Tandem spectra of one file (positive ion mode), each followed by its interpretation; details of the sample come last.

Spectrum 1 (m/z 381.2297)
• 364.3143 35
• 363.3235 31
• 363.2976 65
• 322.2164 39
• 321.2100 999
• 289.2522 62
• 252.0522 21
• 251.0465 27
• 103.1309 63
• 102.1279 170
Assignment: Small ions: 102.1279 C6H16N+. Formula candidates: C22H29N4O2+ (50% of fragment height). It comes off at 151 s.

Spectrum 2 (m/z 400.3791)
• 400.3780 999 [C24H50NO3+ (precursor)]
• 383.3531 30 [C24H47O3+ (NH3 lost)]
• 383.3177 91
• 383.2645 16
• 382.3217 66
• 365.3326 57
• 365.3069 33
• 364.3185 21
• 354.3177 15
• 351.2917 76
• 347.3239 19
• 333.2747 45
• 311.2941 737 [C20H39O2+ (C4H11NO lost)]
• 135.1144 15
• 88.1131 156
Assignment: Best ion formula, uncertain: C24H50NO3+. Confidence 0.75. It comes off at 151 s.

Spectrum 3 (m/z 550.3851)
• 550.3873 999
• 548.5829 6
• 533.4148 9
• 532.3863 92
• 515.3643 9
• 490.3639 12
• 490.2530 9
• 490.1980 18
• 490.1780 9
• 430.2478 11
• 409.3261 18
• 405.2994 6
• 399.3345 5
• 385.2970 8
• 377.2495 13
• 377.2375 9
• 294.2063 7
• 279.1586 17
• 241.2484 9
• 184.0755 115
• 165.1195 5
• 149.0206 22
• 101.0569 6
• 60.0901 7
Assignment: Ion formula C28H57NO7P+; adduct and structure open. This scan alone may not settle the call. It comes off at 152 s.

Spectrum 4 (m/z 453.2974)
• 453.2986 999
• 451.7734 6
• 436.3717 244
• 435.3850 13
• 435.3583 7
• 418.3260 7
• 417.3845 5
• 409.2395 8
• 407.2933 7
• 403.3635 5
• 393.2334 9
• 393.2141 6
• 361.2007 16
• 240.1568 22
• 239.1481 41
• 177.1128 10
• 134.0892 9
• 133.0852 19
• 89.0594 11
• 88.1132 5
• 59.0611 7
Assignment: Best ion formula, uncertain: C27H42NaO4+. This ion alone may not settle the call. It comes off at 155 s.

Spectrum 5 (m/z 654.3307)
• 654.3351 276 [C33H54NO8P2+ (precursor)]
• 637.3060 999 [C33H51O8P2+ (NH3 lost)]
• 581.2455 349 [C29H43O8P2+ (C4H11N lost)]
• 525.1822 89 [C25H35O8P2+]
• 393.0842 23
Assignment: Tentatively CC(C)(C)c1ccc(OP2(=O)OCC3(CO2)COP(=O)(Oc2ccc(C(C)(C)C)cc2C(C)(C)C)OC3)c(C(C)(C)C)c1 (C33H50O8P2, [M+NH4]+). Confidence 0.63. It comes off at 157 s.
Candidates for C33H50O8P2 [M+NH4]+, with the chance of each: CC(C)(C)c1ccc(OP2(=O)OCC3(CO2)COP(=O)(Oc2ccc(C(C)(C)C)cc2C(C)(C)C)OC3)c(C(C)(C)C)c1: 0.63; none of these: 0.37

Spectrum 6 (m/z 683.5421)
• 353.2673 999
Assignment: Best ion formula, uncertain: C38H76NaO8+. This scan alone may not settle the call. Confidence 0.71. It comes off at 157 s.

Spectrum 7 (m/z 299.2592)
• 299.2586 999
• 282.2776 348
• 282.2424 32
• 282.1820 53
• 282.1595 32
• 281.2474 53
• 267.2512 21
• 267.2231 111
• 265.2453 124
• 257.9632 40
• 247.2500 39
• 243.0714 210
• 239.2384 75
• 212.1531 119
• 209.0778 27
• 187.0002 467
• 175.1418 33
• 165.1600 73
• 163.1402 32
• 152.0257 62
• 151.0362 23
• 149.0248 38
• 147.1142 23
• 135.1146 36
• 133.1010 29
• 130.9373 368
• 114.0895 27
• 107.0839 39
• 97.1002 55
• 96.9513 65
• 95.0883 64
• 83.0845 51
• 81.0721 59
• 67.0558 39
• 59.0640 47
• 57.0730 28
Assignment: Best ion formula, uncertain: C18H35O3+. This scan alone may not settle the call. Much of the strong signal is not assigned to this ion. It comes off at 157 s.

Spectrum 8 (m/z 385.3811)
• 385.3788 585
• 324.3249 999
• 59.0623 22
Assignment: Formula candidates: C23H49N2O2+ (69% of fragment height). It comes off at 158 s.

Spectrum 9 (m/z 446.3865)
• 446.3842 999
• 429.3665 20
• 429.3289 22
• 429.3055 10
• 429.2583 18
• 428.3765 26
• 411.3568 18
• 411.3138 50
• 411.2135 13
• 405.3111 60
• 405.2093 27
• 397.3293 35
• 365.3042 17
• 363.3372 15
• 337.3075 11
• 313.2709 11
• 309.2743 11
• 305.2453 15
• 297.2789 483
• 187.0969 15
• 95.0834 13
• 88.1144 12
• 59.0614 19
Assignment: Formula candidates: C25H52NO5+ (33% of fragment height). If right, neutral C25H51NO5, [M+H]+. Under C25H52NO5+: peaks explained: 397.3293 C24H45O4+, 297.2789 C19H37O2+. It comes off at 159 s.

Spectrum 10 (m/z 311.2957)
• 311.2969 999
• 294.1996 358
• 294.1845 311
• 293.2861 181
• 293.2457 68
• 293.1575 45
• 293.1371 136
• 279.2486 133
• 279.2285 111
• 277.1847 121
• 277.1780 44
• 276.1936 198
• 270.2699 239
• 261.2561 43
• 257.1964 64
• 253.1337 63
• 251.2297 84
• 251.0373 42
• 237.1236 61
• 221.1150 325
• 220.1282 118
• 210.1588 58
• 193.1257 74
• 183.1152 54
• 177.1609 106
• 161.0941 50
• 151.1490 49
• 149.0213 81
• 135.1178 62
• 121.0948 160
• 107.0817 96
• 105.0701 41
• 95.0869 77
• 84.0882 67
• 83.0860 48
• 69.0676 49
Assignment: Small ions: 107.0817 C3H11N2O2+, 105.0701 C8H9+, 83.0860 C6H11+. It comes off at 160 s.

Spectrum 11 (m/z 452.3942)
• 452.3934 999 [C24H54NO6+ (precursor)]
• 435.3688 760 [C24H51O6+ (NH3 lost)]
• 434.3531 26
• 417.3663 19
• 417.3354 114
• 399.3319 17
• 399.3120 49
• 392.2856 22
• 392.2120 29
• 353.3099 21
• 310.2267 17
• 293.1774 30
• 261.9661 17
• 239.1490 359 [C10H23O6+]
• 177.1067 17
• 151.0973 19
• 133.0852 130
• 89.0611 67
• 85.1010 18
Assignment: Tentatively CCCCCCCCCCCCCCOCCOCCOCCOCCOCCO or a related isomer (C24H50O6, [M+NH4]+). Likely class: Organooxygen compounds. This scan alone may not settle the call. Confidence 0.57. It comes off at 162 s.
Candidates for C24H50O6 [M+NH4]+, with the chance of each: CCCCCCCCCCCCCCOCCOCCOCCOCCOCCO: 0.57; none of these: 0.43

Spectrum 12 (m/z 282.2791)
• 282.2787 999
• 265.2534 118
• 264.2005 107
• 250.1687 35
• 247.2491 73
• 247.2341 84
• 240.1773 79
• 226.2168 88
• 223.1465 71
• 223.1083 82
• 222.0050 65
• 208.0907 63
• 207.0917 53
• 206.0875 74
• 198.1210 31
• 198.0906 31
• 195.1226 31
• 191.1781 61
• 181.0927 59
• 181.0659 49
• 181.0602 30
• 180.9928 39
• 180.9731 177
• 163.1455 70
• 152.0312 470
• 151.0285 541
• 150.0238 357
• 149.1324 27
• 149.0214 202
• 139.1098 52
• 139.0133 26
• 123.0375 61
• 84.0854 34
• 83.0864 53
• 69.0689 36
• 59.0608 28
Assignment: Ion formula C18H36NO+; adduct and structure open. This scan alone may not settle the call. It comes off at 163 s.

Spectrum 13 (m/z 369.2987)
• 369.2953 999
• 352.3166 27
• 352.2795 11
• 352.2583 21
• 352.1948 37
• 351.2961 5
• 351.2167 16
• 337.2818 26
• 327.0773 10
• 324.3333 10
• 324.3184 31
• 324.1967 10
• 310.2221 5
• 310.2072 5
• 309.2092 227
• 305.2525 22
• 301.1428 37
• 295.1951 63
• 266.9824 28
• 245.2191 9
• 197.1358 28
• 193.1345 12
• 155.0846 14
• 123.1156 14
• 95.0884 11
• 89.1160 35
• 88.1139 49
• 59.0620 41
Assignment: Best ion formula, uncertain: C20H42NaO4+. This ion alone may not settle the call. It comes off at 163 s.

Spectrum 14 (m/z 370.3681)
• 370.3678 282 [C23H48NO2+ (precursor)]
• 353.3416 999 [C23H45O2+ (NH3 lost)]
• 353.2680 24
• 335.3002 111
• 325.3249 57
• 311.3107 25
• 302.1525 31
• 191.1851 21
• 151.1450 35
• 149.1340 33
• 137.1310 25
• 123.1159 54 [C9H15+]
• 121.0993 21
• 111.1146 22
• 109.0999 26
• 88.1129 28
• 83.0865 29
Assignment: Ion formula C23H48NO2+; adduct and structure open. This scan alone may not settle the call. Confidence 0.94. It comes off at 163 s.

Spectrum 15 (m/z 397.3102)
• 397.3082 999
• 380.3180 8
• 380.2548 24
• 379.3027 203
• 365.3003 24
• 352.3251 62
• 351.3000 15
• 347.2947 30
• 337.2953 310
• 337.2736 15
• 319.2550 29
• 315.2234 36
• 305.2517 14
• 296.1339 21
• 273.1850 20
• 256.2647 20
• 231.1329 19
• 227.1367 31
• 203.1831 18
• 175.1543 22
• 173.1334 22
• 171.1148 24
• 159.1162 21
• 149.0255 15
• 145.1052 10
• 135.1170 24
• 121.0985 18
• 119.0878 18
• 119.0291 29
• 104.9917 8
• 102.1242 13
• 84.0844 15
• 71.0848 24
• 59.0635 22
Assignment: Best ion formula, uncertain: C27H41O2+. It comes off at 163 s.

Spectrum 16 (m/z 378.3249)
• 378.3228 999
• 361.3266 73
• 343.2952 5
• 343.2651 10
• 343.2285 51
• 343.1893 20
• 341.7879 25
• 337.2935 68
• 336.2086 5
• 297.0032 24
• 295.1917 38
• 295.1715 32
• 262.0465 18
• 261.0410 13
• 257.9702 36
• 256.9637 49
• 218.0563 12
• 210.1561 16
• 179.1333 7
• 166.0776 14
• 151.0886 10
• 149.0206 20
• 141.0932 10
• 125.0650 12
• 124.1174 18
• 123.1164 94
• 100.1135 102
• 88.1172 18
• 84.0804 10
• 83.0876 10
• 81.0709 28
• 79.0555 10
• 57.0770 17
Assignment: Small ions: 123.1164 C9H15+, 84.0804 C5H10N+. It comes off at 166 s.

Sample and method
Organism: Mus musculus
Study design: Macrophages from wild type and RAGE knockout mice were left untreated or exposed to BSA control, palmitate plus oleate, or conditioned media from adipocytes treated with BSA or palmitate plus oleate. The study examines how fatty acids and genotype affect macrophage lipid levels, with 4 replicates per group.
Method: QTOF positive mode
Treatment: adipocyte conditioned medium, BSA
Material: macrophages
Genotype: RAGE knockout
Data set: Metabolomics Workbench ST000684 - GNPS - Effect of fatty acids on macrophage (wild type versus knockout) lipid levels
